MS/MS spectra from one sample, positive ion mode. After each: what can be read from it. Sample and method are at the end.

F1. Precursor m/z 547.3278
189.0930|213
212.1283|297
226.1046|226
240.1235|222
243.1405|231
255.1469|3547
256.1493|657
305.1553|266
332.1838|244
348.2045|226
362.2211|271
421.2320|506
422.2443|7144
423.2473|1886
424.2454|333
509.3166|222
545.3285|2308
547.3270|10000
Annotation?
Likely formula C32H42N4O4 ([M+H]+, ion C32H43N4O4+). Class: Tetrapyrroles and derivatives. tR 287 s.
Fragment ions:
  m/z 547.3270 C32H43N4O4+ (precursor)
  m/z 424.2454 C26H34NO4+
  m/z 422.2443 C30H32NO+
  m/z 421.2320 C27H33O4+
  m/z 255.1469 C16H19N2O+

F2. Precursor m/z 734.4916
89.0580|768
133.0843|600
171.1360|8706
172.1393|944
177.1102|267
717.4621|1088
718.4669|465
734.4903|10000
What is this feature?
[M+NH4]+ of C34H68O15, probably CCCCCCCC(=O)OCCOCCOCCOCCOCCOCCOCCOCCOCCOCCOCCOCCOCCO. Class: Fatty Acyls. tR 305 s.
Fragment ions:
  m/z 734.4903 C34H72NO15+ (precursor)
  m/z 717.4621 C34H69O15+
  m/z 171.1360 C10H19O2+
  m/z 133.0843 C6H13O3+
  m/z 89.0580 C4H9O2+
Chance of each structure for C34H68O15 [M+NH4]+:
  74% CCCCCCCC(=O)OCCOCCOCCOCCOCCOCCOCCOCCOCCOCCOCCOCCOCCO
  4% CCCCC(CC)C(=O)OCCOCCOCCOCCOCCOCCOCCOCCOCCOCCOCCOCCOCCO
  22% not listed

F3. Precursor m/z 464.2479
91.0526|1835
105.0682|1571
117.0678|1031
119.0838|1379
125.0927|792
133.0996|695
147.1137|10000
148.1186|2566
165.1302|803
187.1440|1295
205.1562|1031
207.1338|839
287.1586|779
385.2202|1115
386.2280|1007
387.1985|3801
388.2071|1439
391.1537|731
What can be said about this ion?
Best ion formula, uncertain: C21H38NO10+. tR 297 s.
Fragment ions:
  m/z 391.1537 C17H27O10+
  m/z 387.1985 C19H31O8+
  m/z 385.2202 C20H33O7+
  m/z 287.1586 C18H23O3+
  m/z 207.1338 C13H19O2+
  m/z 205.1562 C14H21O+
  m/z 147.1137 C11H15+
  m/z 133.0996 C10H13+
  m/z 119.0838 C9H11+
  m/z 117.0678 C9H9+
  m/z 105.0682 C8H9+
  m/z 91.0526 C7H7+

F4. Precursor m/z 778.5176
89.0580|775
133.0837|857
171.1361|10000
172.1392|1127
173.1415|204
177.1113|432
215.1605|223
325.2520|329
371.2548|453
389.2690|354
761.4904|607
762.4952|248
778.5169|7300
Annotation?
[M+NH4]+ of C36H72O16, probably CCCCCCCC(=O)OCCOCCOCCOCCOCCOCCOCCOCCOCCOCCOCCOCCOCCOCCO. Class: Fatty Acyls. tR 306 s.
Fragment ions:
  m/z 778.5169 C36H76NO16+ (precursor)
  m/z 371.2548 C24H35O3+
  m/z 177.1113 C8H17O4+
  m/z 171.1361 C10H19O2+
  m/z 133.0837 C6H13O3+
  m/z 89.0580 C4H9O2+
Chance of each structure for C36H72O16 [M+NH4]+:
  72% CCCCCCCC(=O)OCCOCCOCCOCCOCCOCCOCCOCCOCCOCCOCCOCCOCCOCCO
  4% CCCCC(CC)C(=O)OCCOCCOCCOCCOCCOCCOCCOCCOCCOCCOCCOCCOCCOCCO
  24% not listed

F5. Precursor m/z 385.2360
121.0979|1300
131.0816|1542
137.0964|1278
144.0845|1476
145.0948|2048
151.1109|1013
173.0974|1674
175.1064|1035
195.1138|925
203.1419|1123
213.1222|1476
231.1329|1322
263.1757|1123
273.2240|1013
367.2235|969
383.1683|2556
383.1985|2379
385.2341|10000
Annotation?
Best ion formula, uncertain: C24H33O4+. tR 287 s.

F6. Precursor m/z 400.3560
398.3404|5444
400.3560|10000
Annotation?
Composition C27H46NO+; not identified further. This scan alone may not settle the call. tR 290 s.

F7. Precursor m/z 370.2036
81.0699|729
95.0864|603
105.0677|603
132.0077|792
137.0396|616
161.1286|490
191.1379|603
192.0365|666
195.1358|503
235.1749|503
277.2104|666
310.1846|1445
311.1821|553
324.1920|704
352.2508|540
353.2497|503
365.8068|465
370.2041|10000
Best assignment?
Best ion formula, uncertain: C19H32NO4S+. This scan alone may not settle the call. tR 288 s.

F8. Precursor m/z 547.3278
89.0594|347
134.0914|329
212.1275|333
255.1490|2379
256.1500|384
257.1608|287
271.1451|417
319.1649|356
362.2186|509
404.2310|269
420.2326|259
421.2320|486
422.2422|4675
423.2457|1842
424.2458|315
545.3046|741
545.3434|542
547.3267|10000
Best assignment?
Best ion formula, uncertain: C32H43N4O4+. Class: Tetrapyrroles and derivatives. tR 285 s.
Fragment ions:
  m/z 547.3267 C32H43N4O4+ (precursor)
  m/z 421.2320 C27H33O4+
  m/z 362.2186 C23H28N3O+
  m/z 271.1451 C21H19+
  m/z 255.1490 C16H19N2O+
  m/z 212.1275 C11H18NO3+
  m/z 134.0914 C4H12N3O2+

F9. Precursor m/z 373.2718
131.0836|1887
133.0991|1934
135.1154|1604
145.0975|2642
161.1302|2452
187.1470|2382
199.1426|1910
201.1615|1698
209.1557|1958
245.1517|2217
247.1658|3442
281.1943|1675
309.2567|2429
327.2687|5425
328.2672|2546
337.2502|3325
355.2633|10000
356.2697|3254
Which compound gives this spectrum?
Neutral losses: 2 H2O to 337.2502, CH2O2 + H2O to 309.2567. No formula scored well. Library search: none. tR 299 s.

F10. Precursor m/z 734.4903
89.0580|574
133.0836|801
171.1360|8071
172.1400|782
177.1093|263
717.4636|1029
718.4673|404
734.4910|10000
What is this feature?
Neutral losses: NH3 to 717.4636. Fragments with one fitting formula: 89.0580 C4H9O2+. No formula scored well. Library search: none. tR 306 s.

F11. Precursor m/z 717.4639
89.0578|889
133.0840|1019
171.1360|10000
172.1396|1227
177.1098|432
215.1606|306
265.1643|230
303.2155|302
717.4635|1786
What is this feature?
[M+H]+ of C34H68O15, probably CCCCCCCC(=O)OCCOCCOCCOCCOCCOCCOCCOCCOCCOCCOCCOCCOCCO. Class: Fatty Acyls. tR 305 s.
Fragment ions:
  m/z 717.4635 C34H69O15+ (precursor)
  m/z 177.1098 C8H17O4+
  m/z 171.1360 C10H19O2+
  m/z 133.0840 C6H13O3+
  m/z 89.0578 C4H9O2+
Chance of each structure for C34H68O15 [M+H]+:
  75% CCCCCCCC(=O)OCCOCCOCCOCCOCCOCCOCCOCCOCCOCCOCCOCCOCCO
  25% not listed

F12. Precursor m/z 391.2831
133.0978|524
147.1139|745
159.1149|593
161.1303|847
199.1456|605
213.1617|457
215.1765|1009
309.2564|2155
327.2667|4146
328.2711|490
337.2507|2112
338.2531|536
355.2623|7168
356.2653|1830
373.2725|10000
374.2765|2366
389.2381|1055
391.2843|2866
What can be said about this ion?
[M+H]+ of C24H38O4; best candidate, uncertain: 12-Ketolithocholic acid, CC(CCC(=O)O)C1CCC2C3CCC4CC(O)CCC4(C)C3CC(=O)C12C. Class: Steroids and steroid derivatives. tR 298 s.
Fragment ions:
  m/z 391.2843 C24H39O4+ (precursor)
  m/z 373.2725 C24H37O3+
  m/z 355.2623 C24H35O2+
  m/z 337.2507 C24H33O+
  m/z 327.2667 C23H35O+
  m/z 309.2564 C23H33+
  m/z 215.1765 C16H23+
  m/z 213.1617 C16H21+
  m/z 199.1456 C15H19+
  m/z 161.1303 C12H17+
  m/z 159.1149 C12H15+
  m/z 147.1139 C11H15+
Chance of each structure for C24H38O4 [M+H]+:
  59% 12-Ketolithocholic acid, CC(CCC(=O)O)C1CCC2C3CCC4CC(O)CCC4(C)C3CC(=O)C12C
  7% CC(CCC(=O)O)C1CCC2C3CCC4CCCCC4(C)C3C(=O)C(O)C12C
  4% 3beta-Hydroxy-11-oxo-5beta-cholan-24-oic Acid, CC(CCC(=O)O)C1CCC2C3CCC4CC(O)CCC4(C)C3C(=O)CC12C
  4% 3a,7k-chenodeoxy-cholic-acid, CC(CCC(=O)O)C1CCC2C3C(=O)CC4CC(O)CCC4(C)C3CCC12C
  4% 7beta-Hydroxy-12-oxo-5beta-cholan-24-oic Acid, CC(CCC(=O)O)C1CCC2C3C(O)CC4CCCCC4(C)C3CC(=O)C12C
  22% not listed

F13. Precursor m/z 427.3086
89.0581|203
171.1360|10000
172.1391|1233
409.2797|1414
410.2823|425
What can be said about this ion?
Tentative formulas, best first: C22H43N4O2S+, score 0.12. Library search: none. tR 298 s.

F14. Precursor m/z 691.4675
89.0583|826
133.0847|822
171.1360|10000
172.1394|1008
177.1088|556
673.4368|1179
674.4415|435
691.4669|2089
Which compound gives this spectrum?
[M+NH4]+ of C32H64O14; best candidate, uncertain: CCCCCCCC(=O)OCCOCCOCCOCCOCCOCCOCCOCCOCCOCCOCCOCCO. The selected precursor is its M+1 isotope peak. tR 306 s.

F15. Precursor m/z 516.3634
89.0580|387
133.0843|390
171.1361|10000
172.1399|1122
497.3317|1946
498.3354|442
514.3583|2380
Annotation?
Tentative formulas, best first: C26H50N3O7+, score 0.22; C31H50NO5+, score 0.17. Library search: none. tR 301 s.

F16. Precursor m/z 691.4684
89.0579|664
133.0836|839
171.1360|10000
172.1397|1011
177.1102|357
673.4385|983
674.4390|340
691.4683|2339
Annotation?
Best ion formula, uncertain: C32H68NO14+. The selected precursor is its M+1 isotope peak. tR 305 s.

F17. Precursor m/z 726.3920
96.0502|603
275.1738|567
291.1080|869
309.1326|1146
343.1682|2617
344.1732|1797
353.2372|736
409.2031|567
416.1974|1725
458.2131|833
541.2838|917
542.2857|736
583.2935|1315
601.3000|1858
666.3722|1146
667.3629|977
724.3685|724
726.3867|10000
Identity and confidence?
Neutral losses: C2H4O2 to 666.3722. No formula scored well. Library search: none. tR 284 s.

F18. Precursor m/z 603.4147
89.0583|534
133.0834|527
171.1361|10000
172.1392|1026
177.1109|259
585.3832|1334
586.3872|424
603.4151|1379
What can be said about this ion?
Fragments with one fitting formula: 89.0583 C4H9O2+. Tentative formulas, best first: C31H59N2O9+, score 0.12. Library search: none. tR 302 s.

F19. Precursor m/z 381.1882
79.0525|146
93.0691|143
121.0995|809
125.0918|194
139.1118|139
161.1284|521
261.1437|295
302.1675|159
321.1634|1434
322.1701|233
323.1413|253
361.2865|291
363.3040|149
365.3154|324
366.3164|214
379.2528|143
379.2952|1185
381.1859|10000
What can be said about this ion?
Best ion formula, uncertain: C18H30NaO7+. This scan alone may not settle the call. tR 284 s.
Fragment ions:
  m/z 381.1859 C18H30NaO7+ (precursor)
  m/z 323.1413 C15H24NaO6+
  m/z 321.1634 C16H26NaO5+
  m/z 139.1118 C9H15O+
  m/z 125.0918 C6H14NaO+
  m/z 121.0995 C9H13+
  m/z 93.0691 C7H9+

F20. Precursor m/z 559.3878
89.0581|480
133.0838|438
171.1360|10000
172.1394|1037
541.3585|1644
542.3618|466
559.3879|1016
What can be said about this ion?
Tentative formulas, best first: C29H55N2O8+, score 0.11. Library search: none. tR 301 s.

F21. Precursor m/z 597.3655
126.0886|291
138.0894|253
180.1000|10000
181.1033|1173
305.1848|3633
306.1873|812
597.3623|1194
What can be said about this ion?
[M+H]+ of C33H48N4O6, probably Stercobilinogen, CCC1C(=O)NC(Cc2[nH]c(Cc3[nH]c(CC4NC(=O)C(C)C4CC)c(C)c3CCC(=O)O)c(CCC(=O)O)c2C)C1C. Class: Tetrapyrroles and derivatives. tR 293 s.
Fragment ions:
  m/z 597.3623 C33H49N4O6+ (precursor)
  m/z 180.1000 C10H14NO2+
Chance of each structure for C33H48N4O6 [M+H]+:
  72% Stercobilinogen, CCC1C(=O)NC(Cc2[nH]c(Cc3[nH]c(CC4NC(=O)C(C)C4CC)c(C)c3CCC(=O)O)c(CCC(=O)O)c2C)C1C
  28% not listed

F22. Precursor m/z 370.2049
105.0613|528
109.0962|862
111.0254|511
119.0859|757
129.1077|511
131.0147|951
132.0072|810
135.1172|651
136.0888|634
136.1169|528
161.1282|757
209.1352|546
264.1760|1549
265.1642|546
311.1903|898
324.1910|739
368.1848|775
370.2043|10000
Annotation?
Best ion formula, uncertain: C19H32NO4S+. This scan alone may not settle the call. tR 287 s.
Fragment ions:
  m/z 370.2043 C19H32NO4S+ (precursor)
  m/z 264.1760 C16H26NS+
  m/z 209.1352 C13H21S+
  m/z 131.0147 C5H7O2S+
  m/z 119.0859 C9H11+
  m/z 111.0254 C6H7S+

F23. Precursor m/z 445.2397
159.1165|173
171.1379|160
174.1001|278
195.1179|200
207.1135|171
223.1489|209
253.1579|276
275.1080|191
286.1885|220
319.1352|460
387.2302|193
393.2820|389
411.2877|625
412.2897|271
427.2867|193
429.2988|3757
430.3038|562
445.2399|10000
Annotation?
Best ion formula, uncertain: C20H38NaO9+. This scan alone may not settle the call. tR 301 s.

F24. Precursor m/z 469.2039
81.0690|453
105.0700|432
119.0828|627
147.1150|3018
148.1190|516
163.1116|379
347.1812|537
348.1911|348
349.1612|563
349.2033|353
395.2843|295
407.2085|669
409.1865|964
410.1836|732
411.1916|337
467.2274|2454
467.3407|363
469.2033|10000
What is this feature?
Best ion formula, uncertain: C21H34NaO10+. This scan alone may not settle the call. tR 297 s.
Fragment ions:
  m/z 469.2033 C21H34NaO10+ (precursor)
  m/z 411.1916 C19H32NaO8+
  m/z 163.1116 C11H15O+
  m/z 147.1150 C11H15+
  m/z 105.0700 C8H9+
  m/z 81.0690 C6H9+

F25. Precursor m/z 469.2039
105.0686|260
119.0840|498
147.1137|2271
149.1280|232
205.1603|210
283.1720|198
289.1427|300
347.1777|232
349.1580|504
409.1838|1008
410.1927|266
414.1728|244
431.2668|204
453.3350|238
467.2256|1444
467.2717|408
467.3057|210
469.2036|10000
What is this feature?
Best ion formula, uncertain: C21H34NaO10+. This scan alone may not settle the call. tR 296 s.
Fragment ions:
  m/z 469.2036 C21H34NaO10+ (precursor)
  m/z 409.1838 C21H29O8+
  m/z 347.1777 C18H28NaO5+
  m/z 283.1720 C12H27O7+
  m/z 119.0840 C9H11+
  m/z 105.0686 C8H9+

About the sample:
Organism or sample type: Homo sapiens
Instrument: maXis impact HD
Study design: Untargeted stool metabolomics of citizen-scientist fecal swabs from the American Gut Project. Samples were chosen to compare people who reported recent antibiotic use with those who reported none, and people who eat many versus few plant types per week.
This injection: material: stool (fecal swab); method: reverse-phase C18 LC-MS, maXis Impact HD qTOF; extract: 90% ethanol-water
Dataset: American Gut Phase 1 - Metabolomics
Accession: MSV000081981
